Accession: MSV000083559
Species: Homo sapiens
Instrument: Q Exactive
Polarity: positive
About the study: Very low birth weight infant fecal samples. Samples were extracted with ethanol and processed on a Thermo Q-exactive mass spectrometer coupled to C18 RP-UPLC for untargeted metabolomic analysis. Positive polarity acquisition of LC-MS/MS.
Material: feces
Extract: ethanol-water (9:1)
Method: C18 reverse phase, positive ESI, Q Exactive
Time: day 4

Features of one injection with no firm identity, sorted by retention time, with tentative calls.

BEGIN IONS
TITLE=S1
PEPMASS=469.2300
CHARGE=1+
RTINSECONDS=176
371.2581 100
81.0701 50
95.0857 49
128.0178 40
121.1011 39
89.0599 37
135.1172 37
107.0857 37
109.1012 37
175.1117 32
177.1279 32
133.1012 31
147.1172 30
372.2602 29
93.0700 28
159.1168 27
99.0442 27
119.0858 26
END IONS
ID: Small ions: 159.1168 C12H15+, 147.1172 C11H15+, 135.1172 C10H15+, 121.1011 C9H13+, 119.0858 C9H11+, 109.1012 C8H13+, 107.0857 C8H11+, 95.0857 C7H11+, 93.0700 C7H9+, 89.0599 C4H9O2+, 81.0701 C6H9+. Commonly read as 89.0599 (polyethylene glycol unit), though other structures fit. Formula: undetermined. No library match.

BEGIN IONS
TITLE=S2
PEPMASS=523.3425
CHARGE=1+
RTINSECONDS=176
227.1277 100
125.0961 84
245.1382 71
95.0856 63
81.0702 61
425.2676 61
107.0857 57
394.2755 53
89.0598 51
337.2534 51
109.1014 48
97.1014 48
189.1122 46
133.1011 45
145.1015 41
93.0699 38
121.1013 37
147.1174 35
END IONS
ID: Small ions: 147.1174 C11H15+, 145.1015 C11H13+, 121.1013 C9H13+, 109.1014 C8H13+, 107.0857 C8H11+, 97.1014 C7H13+, 95.0856 C7H11+, 93.0699 C7H9+, 89.0598 C4H9O2+, 81.0702 C6H9+. Commonly read as 89.0598 (polyethylene glycol unit), though other structures fit. Formula: undetermined. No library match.

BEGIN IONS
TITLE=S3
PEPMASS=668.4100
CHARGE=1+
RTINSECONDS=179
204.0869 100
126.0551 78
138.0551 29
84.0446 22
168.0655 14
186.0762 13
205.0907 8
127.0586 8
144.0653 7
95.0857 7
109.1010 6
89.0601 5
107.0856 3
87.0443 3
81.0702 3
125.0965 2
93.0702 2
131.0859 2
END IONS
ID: Small ions: 144.0653 C6H10NO3+, 109.1010 C8H13+, 95.0857 C7H11+, 84.0446 C4H6NO+. Commonly read as 84.0446 (glutamate or glutamine fragment), though other structures fit. Formula: undetermined. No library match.

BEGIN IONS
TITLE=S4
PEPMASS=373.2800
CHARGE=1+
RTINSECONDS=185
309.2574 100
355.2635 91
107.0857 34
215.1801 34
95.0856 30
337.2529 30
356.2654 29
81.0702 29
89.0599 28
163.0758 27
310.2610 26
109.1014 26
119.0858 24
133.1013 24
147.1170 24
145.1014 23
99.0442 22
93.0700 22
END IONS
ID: Small ions: 147.1170 C11H15+, 145.1014 C11H13+, 119.0858 C9H11+, 109.1014 C8H13+, 107.0857 C8H11+, 95.0856 C7H11+, 93.0700 C7H9+, 89.0599 C4H9O2+, 81.0702 C6H9+. Commonly read as 89.0599 (polyethylene glycol unit), though other structures fit. Formula: undetermined. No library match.

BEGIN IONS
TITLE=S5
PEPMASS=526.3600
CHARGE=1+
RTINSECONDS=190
95.0857 100 C7H11+
142.9389 82
107.0857 79 C8H11+
109.1014 76 C8H13+
81.0702 76 C6H9+
508.3463 70 C29H50NO4S+ (H2O lost)
145.1013 55 C11H13+
147.1173 52 C11H15+
93.0700 51 C7H9+
121.1014 50 C9H13+
119.0858 50 C9H11+
490.3370 50 C29H48NO3S+ (2 H2O lost)
125.0961 48 C8H13O+
99.0441 47 C5H7O2+
255.2108 46 C19H27+
135.1170 46 C10H15+
133.1012 45
159.1174 45 C12H15+
END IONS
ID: Likely formula C29H51NO5S ([M+H]+, ion C29H52NO5S+). Likely class: Steroids and steroid derivatives. A better scan would help confirm this. Confidence 0.86.

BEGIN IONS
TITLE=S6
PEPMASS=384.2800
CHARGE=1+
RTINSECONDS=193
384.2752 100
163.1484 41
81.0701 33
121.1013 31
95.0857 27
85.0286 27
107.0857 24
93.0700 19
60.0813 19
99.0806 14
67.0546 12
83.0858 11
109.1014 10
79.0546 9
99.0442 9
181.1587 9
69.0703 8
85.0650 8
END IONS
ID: Small ions: 163.1484 C12H19+, 121.1013 C9H13+, 109.1014 C8H13+, 107.0857 C8H11+, 95.0857 C7H11+, 93.0700 C7H9+, 85.0286 C4H5O2+, 83.0858 C6H11+, 81.0701 C6H9+, 79.0546 C6H7+, 69.0703 C5H9+, 67.0546 C5H7+, 60.0813 C3H10N+. Commonly read as 85.0286 (the acylcarnitine marker), though other structures fit. Formula: undetermined. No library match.

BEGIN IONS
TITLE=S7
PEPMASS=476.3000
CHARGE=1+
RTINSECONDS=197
89.0599 100
133.0861 58
227.1284 24 C12H19O4+
253.1435 23 C14H21O4+
133.1010 21
125.0962 20 C8H13O+
151.1121 18 C10H15O+
177.1123 17
441.2476 17
271.1537 16 C14H23O5+
245.1382 16 C12H21O5+
109.1014 15 C8H13+
107.0856 14 C8H11+
81.0702 12 C6H9+
189.1122 11 C9H17O4+
95.0856 11 C7H11+
99.0441 10 C5H7O2+
97.1013 10 C7H13+
END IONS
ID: Ion formula probably C27H42NO6+. Confidence 0.81.

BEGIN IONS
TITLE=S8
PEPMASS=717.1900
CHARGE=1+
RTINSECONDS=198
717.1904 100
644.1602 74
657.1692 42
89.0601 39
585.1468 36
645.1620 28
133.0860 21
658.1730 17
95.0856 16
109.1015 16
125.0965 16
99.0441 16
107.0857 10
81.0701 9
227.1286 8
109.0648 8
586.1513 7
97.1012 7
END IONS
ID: Neutral losses: C2H4O2 to 657.1692, C5H8O4 to 585.1468. Small ions: 109.1015 C8H13+, 107.0857 C8H11+, 97.1012 C7H13+, 95.0856 C7H11+, 89.0601 C4H9O2+, 81.0701 C6H9+. Commonly read as 89.0601 (polyethylene glycol unit), though other structures fit. Formula: undetermined. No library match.
